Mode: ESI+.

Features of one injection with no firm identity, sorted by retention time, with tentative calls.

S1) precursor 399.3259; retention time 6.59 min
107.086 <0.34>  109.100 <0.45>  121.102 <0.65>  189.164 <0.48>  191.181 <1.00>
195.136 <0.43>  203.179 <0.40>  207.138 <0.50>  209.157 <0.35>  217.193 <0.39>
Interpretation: Best ion formula, uncertain: C27H43O2+. This scan alone may not settle the call.

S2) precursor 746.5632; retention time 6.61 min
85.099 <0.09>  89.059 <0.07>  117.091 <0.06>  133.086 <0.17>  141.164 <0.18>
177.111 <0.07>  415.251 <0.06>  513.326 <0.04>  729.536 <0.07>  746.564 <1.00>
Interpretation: Likely formula C37H76O13 ([M+NH4]+, ion C37H80NO13+).

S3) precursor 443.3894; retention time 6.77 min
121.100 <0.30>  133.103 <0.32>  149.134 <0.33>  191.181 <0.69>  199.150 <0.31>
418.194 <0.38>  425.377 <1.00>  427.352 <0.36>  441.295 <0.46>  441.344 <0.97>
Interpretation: Best ion formula, uncertain: C30H51O2+.

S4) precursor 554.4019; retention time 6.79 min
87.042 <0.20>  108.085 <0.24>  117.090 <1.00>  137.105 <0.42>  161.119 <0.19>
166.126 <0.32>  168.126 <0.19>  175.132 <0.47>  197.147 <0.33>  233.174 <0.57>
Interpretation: Not annotated.

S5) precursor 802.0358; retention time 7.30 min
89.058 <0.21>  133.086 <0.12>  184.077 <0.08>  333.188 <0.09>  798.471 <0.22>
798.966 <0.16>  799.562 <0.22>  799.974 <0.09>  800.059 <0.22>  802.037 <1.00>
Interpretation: Fragments with one fitting formula: 133.086 C6H13O3+. Often a marker: 133.086 (polyethylene glycol unit); isomers are possible.

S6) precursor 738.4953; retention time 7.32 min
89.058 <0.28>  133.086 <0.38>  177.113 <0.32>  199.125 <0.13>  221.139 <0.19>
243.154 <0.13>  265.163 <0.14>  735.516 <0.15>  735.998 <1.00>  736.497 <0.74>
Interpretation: Fragments with one fitting formula: 133.086 C6H13O3+. Often a marker: 133.086 (polyethylene glycol unit); isomers are possible.

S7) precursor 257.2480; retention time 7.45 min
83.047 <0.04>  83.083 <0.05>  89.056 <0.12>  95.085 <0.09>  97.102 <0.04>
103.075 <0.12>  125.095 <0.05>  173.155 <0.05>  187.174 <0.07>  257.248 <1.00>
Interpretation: Composition C16H33O2+; not identified further.

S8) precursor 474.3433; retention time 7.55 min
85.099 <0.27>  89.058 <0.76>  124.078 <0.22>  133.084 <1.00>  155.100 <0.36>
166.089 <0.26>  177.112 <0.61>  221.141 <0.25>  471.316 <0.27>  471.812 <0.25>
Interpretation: No confident match or formula.

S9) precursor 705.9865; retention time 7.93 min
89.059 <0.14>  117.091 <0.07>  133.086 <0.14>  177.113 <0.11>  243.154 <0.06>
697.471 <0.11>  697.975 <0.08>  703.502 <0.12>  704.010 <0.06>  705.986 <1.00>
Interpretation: Fragments with one fitting formula: 133.086 C6H13O3+, 117.091 C6H13O2+, 89.059 C4H9O2+. Often a marker: 133.086 (polyethylene glycol unit), 89.059 (polyethylene glycol unit); isomers are possible.

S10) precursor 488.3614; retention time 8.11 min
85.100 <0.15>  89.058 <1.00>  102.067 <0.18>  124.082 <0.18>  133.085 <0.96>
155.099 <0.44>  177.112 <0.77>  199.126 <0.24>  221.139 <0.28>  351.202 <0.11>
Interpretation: No annotation.

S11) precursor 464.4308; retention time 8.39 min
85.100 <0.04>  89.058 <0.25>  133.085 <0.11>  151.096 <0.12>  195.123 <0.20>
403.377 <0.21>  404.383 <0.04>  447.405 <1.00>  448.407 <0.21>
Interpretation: [M+NH4]+ of C26H54O5; a weak lead is 2-[2-[2-(2-octadecoxyethoxy)ethoxy]ethoxy]ethanol, CCCCCCCCCCCCCCCCCCOCCOCCOCCOCCO or something close to it.
Annotated peaks: 85.100 = C6H13+; 151.096 = C6H15O4+; 195.123 = C8H19O5+; 403.377 = C24H51O4+; 447.405 = C26H55O5+
Chance of each structure for C26H54O5 [M+NH4]+: 0.54 2-[2-[2-(2-octadecoxyethoxy)ethoxy]ethoxy]ethanol, CCCCCCCCCCCCCCCCCCOCCOCCOCCOCCO; 0.46 not listed

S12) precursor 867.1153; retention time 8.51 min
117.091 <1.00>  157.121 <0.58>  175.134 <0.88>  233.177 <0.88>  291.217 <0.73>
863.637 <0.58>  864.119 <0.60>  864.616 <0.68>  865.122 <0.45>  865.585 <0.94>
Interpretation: Fragments with one fitting formula: 117.091 C6H13O2+.

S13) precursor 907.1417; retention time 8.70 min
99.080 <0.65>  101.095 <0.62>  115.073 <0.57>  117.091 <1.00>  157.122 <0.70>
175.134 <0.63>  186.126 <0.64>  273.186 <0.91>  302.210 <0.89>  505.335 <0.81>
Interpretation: Fragments with one fitting formula: 157.122 C9H17O2+, 117.091 C6H13O2+.

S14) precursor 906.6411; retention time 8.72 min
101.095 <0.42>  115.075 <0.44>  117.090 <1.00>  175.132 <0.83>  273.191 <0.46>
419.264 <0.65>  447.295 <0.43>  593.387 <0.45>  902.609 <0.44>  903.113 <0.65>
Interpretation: Unassigned.

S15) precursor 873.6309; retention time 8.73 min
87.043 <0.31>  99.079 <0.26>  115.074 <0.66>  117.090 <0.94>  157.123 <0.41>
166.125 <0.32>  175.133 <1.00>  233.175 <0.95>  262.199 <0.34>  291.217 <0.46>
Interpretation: Fragments with one fitting formula: 157.123 C9H17O2+.

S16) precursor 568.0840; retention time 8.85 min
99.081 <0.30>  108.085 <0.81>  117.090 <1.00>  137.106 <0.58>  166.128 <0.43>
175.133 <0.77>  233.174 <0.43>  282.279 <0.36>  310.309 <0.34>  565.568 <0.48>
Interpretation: Fragments with one fitting formula: 99.081 C6H11O+.

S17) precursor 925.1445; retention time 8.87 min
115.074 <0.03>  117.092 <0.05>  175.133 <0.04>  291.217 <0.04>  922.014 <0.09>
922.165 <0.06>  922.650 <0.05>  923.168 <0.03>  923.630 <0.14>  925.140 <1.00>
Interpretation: Unassigned.

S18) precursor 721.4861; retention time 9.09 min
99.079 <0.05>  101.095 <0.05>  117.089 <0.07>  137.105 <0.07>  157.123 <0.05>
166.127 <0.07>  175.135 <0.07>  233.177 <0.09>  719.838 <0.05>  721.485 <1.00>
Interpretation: No annotation.

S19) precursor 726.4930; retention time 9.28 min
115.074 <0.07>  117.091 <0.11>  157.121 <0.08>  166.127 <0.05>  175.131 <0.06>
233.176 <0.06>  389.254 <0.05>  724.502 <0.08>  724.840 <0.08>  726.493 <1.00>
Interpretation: Fragments with one fitting formula: 117.091 C6H13O2+.

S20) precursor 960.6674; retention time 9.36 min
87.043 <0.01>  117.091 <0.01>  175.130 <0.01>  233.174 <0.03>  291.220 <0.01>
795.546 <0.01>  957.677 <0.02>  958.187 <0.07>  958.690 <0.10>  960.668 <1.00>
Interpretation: Fragments with one fitting formula: 117.091 C6H13O2+, 87.043 C4H7O2+.

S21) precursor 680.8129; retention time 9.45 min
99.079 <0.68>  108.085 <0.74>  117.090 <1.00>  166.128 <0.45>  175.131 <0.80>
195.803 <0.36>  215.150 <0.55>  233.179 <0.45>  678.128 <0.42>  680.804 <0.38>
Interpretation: No confident match or formula.

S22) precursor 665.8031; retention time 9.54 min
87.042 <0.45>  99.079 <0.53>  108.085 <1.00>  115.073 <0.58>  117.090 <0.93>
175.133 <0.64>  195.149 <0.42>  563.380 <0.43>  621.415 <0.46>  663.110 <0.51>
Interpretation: Unassigned.

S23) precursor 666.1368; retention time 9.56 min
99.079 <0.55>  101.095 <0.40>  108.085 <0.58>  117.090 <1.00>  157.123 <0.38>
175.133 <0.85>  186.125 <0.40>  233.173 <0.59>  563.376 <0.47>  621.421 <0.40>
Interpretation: Fragments with one fitting formula: 157.123 C9H17O2+.

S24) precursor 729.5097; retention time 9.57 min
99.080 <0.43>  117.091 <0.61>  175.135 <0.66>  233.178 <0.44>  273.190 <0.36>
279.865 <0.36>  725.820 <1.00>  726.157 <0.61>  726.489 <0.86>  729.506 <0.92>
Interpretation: Fragments with one fitting formula: 117.091 C6H13O2+.

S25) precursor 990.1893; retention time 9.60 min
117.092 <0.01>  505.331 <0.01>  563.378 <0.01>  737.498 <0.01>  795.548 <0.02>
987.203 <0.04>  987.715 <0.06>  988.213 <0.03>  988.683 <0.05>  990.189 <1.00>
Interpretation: Fragments with one fitting formula: 117.092 C6H13O2+.

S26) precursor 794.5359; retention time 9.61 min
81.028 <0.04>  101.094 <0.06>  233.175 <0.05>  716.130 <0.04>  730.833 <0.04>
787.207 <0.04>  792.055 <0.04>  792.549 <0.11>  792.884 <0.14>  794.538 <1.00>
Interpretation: Not annotated.

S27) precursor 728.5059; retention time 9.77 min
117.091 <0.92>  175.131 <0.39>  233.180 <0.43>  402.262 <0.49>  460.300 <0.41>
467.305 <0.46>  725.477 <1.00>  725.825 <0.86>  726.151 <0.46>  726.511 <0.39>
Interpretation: Fragments with one fitting formula: 117.091 C6H13O2+.

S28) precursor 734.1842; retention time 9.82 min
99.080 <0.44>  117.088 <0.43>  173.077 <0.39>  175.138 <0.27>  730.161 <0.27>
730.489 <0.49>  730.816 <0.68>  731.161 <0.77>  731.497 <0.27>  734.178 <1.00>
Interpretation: Fragments with one fitting formula: 99.080 C6H11O+.

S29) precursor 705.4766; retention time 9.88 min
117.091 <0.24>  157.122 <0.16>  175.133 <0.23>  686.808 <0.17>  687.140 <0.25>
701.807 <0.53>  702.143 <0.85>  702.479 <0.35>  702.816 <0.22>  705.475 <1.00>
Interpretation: Fragments with one fitting formula: 157.122 C9H17O2+, 117.091 C6H13O2+.

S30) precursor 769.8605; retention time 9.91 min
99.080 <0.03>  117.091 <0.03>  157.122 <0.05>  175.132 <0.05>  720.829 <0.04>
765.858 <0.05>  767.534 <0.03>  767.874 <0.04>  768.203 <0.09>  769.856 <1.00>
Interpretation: Fragments with one fitting formula: 157.122 C9H17O2+, 117.091 C6H13O2+.

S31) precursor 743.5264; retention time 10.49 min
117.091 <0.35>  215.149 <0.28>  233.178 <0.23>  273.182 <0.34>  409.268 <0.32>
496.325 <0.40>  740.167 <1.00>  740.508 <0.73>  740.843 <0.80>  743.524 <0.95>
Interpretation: Fragments with one fitting formula: 117.091 C6H13O2+.
